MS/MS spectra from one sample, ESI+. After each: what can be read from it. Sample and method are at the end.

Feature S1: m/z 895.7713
m/z: 639.666; int: 19; assignment: C42H87O3+ / m/z: 627.680; int: 5 /
m/z: 626.649; int: 6 / m/z: 625.649; int: 58; assignment: C41H85O3+ /
m/z: 614.623; int: 8 / m/z: 613.613; int: 100; assignment: C39H81O4+ /
m/z: 611.654; int: 8 / m/z: 599.617; int: 14 /
m/z: 591.654; int: 7
ID: Likely formula C56H104O6 ([M+Na]+, ion C56H104NaO6+). Likely class: Glycerolipids. A better scan would help confirm this. Elutes at 28.5 min.

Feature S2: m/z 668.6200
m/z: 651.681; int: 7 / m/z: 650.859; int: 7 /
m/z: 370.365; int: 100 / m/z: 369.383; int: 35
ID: Tentative composition C41H82NO5+. A better scan would help confirm this. Elutes at 28.6 min.

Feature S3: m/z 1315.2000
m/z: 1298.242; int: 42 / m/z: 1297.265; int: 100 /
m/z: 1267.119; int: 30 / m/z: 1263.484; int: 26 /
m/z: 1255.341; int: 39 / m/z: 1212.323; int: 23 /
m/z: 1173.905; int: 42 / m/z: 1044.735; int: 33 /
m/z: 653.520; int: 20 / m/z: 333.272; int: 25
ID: Composition C90H156NO4+; not identified further. This ion alone may not settle the call. Much of the strong signal is not assigned to this ion. Elutes at 28.6 min.

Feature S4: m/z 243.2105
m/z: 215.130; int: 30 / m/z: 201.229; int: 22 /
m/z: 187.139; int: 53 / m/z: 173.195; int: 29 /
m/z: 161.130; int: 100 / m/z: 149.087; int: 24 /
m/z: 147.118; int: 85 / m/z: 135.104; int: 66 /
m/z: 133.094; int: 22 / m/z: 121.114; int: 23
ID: Composition C18H27+; not identified further. A better scan would help confirm this. Much of the strong signal is not assigned to this ion. Elutes at 28.6 min.

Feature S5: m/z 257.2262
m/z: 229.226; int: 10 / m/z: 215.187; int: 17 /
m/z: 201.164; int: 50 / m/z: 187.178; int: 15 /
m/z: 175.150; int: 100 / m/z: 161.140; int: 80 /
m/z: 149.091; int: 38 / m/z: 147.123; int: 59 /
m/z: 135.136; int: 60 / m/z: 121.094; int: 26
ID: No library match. No formula scored well. Losses from the precursor: C4H8 to 201.164. Elutes at 28.6 min.

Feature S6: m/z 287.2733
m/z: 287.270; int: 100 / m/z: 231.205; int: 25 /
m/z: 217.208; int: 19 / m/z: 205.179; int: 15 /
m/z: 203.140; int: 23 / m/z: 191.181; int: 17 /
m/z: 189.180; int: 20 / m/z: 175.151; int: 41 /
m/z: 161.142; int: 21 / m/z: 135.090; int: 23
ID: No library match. No formula scored well. Elutes at 28.6 min.

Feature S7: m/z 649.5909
m/z: 649.593; int: 100; assignment: precursor / m/z: 441.374; int: 9; assignment: C30H49O2+ /
m/z: 387.327; int: 8; assignment: C26H43O2+ / m/z: 373.311; int: 14; assignment: C25H41O2+ /
m/z: 361.311; int: 15; assignment: C24H41O2+ / m/z: 333.279; int: 11; assignment: C22H37O2+ /
m/z: 321.279; int: 8; assignment: C21H37O2+ / m/z: 319.263; int: 10; assignment: C21H35O2+ /
m/z: 109.101; int: 9; assignment: C8H13+ / m/z: 95.085; int: 10; assignment: C7H11+
ID: Tentative composition C45H77O2+. Elutes at 28.6 min.

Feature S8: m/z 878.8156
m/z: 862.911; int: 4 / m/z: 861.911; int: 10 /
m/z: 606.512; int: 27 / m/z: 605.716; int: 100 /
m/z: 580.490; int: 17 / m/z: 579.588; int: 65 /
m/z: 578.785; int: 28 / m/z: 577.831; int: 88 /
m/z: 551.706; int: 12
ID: Tentative composition C55H108NO6+. A better scan would help confirm this. Elutes at 28.7 min.

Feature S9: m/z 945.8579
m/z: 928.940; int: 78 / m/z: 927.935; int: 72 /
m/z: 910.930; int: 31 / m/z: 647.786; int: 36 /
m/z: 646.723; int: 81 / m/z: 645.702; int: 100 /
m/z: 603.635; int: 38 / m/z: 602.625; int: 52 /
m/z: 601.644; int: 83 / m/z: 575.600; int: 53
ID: Tentative composition C59H113N2O6+. This ion alone may not settle the call. Elutes at 28.7 min.

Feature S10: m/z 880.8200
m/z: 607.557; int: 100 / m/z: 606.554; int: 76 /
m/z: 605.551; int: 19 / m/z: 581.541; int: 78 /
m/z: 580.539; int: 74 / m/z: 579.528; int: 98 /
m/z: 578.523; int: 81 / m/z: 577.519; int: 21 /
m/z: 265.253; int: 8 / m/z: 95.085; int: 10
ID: Composition C55H108NO6+; not identified further. The selected precursor is its M+2 isotope peak. Elutes at 28.8 min.

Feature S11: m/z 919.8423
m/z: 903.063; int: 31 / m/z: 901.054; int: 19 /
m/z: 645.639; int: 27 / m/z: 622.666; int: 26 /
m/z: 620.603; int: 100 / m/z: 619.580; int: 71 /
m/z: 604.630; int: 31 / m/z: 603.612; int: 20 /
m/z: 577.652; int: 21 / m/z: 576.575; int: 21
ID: Tentative composition C57H111N2O6+. This ion alone may not settle the call. Elutes at 28.8 min.

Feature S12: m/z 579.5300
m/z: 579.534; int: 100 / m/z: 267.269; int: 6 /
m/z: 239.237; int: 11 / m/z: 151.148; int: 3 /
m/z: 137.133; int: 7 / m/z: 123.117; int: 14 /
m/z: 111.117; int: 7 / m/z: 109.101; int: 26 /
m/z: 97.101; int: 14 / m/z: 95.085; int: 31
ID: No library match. No formula scored well. Small ions: 151.148 C11H19+, 137.133 C10H17+, 123.117 C9H15+, 111.117 C8H15+, 109.101 C8H13+, 97.101 C7H13+, 95.085 C7H11+. Elutes at 28.8 min.

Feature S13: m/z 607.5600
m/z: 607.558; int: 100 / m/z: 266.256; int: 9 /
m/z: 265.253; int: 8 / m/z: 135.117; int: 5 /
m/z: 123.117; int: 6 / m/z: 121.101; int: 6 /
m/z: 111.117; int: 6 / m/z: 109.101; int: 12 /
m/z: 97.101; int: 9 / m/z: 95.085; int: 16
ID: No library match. No formula scored well. Small ions: 135.117 C10H15+, 123.117 C9H15+, 121.101 C9H13+, 111.117 C8H15+, 109.101 C8H13+, 97.101 C7H13+, 95.085 C7H11+. Elutes at 28.8 min.

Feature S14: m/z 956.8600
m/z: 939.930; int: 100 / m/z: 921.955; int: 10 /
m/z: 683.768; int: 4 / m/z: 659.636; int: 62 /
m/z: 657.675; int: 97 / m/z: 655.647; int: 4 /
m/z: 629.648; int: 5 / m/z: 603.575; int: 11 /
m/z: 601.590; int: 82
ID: Composition C61H114NO6+; not identified further. A better scan would help confirm this. Elutes at 28.8 min.

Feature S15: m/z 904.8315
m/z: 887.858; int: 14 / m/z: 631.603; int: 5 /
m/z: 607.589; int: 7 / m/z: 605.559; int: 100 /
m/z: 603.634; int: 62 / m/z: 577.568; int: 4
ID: Composition C57H110NO6+; not identified further. Elutes at 28.9 min.

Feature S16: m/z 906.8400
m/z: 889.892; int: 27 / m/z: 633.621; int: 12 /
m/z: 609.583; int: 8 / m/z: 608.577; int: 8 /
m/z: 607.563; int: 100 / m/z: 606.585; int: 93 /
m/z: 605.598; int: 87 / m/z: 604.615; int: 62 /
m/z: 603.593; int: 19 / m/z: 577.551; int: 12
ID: Composition C57H110NO6+; not identified further. The selected precursor is its M+2 isotope peak. Elutes at 28.9 min.

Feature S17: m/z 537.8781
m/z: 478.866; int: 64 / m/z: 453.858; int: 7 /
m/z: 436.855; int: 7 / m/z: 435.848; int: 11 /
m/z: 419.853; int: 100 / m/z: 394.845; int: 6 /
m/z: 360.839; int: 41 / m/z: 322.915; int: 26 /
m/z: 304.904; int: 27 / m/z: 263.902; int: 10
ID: Reads as inorganic or metal-containing ion. Elutes at 29.0 min.

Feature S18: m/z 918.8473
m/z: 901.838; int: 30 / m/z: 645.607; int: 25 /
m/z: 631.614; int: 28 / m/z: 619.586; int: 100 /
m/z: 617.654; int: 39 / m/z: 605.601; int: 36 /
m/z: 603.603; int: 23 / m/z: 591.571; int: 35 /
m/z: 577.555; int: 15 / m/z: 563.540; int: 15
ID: Composition C58H112NO6+; not identified further. Elutes at 29.0 min.

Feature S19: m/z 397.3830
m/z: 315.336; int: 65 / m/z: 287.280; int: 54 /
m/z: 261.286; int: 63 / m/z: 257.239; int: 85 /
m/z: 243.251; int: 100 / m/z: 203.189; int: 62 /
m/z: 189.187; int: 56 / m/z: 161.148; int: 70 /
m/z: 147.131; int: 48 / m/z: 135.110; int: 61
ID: Tentative composition C29H49+. A better scan would help confirm this. Much of the strong signal is not assigned to this ion. Elutes at 29.1 min.

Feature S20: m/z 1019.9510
m/z: 737.757; int: 35; assignment: C52H97O+ / m/z: 731.793; int: 21 /
m/z: 723.744; int: 7 / m/z: 703.737; int: 7 /
m/z: 697.760; int: 7; assignment: C50H97+ / m/z: 689.696; int: 11; assignment: C50H89+ /
m/z: 663.686; int: 9 / m/z: 651.658; int: 43 /
m/z: 649.670; int: 17 / m/z: 369.352; int: 100; assignment: C27H45+
ID: Likely formula C72H122O2 ([M+H]+, ion C72H123O2+). A better scan would help confirm this. Elutes at 29.3 min.
Structure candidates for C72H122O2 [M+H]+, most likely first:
  CC(C)CCCC(C)C1CCC2C3CC=C4CC(CCCCCCCCC=CCCCCCCCC(=O)OC5CCC6(C)C(=CCC7C6CCC6(C)C(C(C)CCCC(C)C)CCC76)C5)CCC4(C)C3CCC12C 0.25
  something else 0.75

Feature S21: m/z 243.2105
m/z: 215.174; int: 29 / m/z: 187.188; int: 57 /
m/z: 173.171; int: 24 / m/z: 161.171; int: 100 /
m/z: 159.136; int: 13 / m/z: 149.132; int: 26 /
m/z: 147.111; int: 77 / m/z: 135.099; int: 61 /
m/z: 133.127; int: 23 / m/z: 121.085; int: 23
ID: Composition C18H27+; not identified further. A better scan would help confirm this. Much of the strong signal is not assigned to this ion. Elutes at 29.3 min.

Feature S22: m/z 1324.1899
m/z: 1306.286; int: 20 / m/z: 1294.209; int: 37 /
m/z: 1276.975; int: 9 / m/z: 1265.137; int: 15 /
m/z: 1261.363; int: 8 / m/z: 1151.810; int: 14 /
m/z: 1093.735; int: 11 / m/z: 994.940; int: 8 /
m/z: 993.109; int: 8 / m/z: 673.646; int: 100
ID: Tentative composition C90H156NaO4+. This ion alone may not settle the call. Much of the strong signal is not assigned to this ion. Elutes at 29.3 min.

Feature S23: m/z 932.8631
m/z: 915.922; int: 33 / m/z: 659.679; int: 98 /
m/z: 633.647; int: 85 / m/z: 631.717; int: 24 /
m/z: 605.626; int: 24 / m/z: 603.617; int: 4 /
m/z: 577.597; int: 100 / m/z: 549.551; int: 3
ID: Tentative composition C59H114NO6+. Elutes at 29.3 min.

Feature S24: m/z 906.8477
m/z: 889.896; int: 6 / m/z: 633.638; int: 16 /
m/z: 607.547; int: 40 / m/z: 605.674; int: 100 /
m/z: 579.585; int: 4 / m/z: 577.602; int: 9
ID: Tentative composition C57H112NO6+. A better scan would help confirm this. Elutes at 29.4 min.

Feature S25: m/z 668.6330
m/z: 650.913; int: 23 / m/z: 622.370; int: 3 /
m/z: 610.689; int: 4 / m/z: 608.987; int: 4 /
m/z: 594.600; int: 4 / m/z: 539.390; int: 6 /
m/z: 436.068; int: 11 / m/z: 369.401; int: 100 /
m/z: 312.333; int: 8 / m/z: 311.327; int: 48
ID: Tentative composition C45H82NO2+. A better scan would help confirm this. Much of the strong signal is not assigned to this ion. Elutes at 29.4 min.

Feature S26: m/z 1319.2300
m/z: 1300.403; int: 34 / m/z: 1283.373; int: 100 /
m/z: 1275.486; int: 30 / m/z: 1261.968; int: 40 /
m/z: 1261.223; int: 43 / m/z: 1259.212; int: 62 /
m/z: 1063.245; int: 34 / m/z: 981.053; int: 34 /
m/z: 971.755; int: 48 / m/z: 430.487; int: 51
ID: Tentative composition C90H160NO4+. This ion alone may not settle the call. Elutes at 29.4 min.

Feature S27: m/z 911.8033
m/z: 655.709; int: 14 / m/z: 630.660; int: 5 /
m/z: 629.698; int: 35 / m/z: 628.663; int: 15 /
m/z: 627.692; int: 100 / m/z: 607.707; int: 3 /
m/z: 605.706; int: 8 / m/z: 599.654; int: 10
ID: Composition C57H108NaO6+; not identified further. A better scan would help confirm this. Elutes at 29.4 min.

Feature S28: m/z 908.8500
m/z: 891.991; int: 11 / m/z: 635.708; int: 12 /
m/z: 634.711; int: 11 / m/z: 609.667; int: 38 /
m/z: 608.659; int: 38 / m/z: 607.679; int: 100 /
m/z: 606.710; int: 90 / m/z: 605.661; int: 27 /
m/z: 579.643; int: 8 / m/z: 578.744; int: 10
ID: Tentative composition C57H112NO6+. The selected precursor is its M+2 isotope peak. Elutes at 29.5 min.

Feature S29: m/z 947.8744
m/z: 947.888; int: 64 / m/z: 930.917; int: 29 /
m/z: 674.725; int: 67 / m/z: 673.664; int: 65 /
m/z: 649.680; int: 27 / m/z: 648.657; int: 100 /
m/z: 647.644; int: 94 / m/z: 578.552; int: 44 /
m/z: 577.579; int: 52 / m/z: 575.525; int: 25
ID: Tentative composition C59H115N2O6+. A better scan would help confirm this. Elutes at 29.5 min.

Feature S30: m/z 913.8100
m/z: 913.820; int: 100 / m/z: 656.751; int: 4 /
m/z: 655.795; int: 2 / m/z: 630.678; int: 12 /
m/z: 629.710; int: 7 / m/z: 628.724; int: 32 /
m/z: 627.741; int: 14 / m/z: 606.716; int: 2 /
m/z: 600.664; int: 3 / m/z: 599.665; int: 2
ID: Tentative composition C57H108NaO6+. The selected precursor is its M+2 isotope peak. Elutes at 29.5 min.

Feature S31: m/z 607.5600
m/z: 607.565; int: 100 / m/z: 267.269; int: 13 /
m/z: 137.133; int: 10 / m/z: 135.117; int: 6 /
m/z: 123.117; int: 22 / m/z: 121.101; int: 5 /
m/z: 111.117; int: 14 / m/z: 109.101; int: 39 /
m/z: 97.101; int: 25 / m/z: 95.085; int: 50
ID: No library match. No formula scored well. Small ions: 137.133 C10H17+, 135.117 C10H15+, 123.117 C9H15+, 121.101 C9H13+, 111.117 C8H15+, 109.101 C8H13+, 97.101 C7H13+, 95.085 C7H11+. Elutes at 29.5 min.

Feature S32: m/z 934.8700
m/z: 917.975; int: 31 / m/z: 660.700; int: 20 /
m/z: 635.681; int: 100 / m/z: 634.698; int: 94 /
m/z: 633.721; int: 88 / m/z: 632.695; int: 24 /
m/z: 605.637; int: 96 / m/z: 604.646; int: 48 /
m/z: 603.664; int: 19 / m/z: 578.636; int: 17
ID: Composition C59H114NO6+; not identified further. The selected precursor is its M+2 isotope peak. Elutes at 29.5 min.

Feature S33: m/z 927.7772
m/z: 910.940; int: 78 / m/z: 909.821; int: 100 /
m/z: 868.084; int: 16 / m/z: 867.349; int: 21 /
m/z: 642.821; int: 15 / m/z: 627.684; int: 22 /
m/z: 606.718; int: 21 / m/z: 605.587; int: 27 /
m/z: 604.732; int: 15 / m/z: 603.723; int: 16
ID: Composition C57H108KO6+; not identified further. This ion alone may not settle the call. Elutes at 29.5 min.

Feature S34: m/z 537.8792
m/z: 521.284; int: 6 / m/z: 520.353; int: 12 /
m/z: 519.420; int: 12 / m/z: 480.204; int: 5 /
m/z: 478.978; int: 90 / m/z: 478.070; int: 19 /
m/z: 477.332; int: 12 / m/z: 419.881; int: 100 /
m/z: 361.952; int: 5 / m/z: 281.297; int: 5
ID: Reads as inorganic or metal-containing ion. A better scan would help confirm this. Elutes at 29.5 min.

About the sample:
Sample origin: Homo sapiens
MS platform: LTQ Velos ETD
Study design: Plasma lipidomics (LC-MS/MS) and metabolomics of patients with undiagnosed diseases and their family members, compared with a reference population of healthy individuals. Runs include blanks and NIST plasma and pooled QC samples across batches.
Method: LC-MS/MS lipidomics, positive mode
Material: blood plasma
Clinical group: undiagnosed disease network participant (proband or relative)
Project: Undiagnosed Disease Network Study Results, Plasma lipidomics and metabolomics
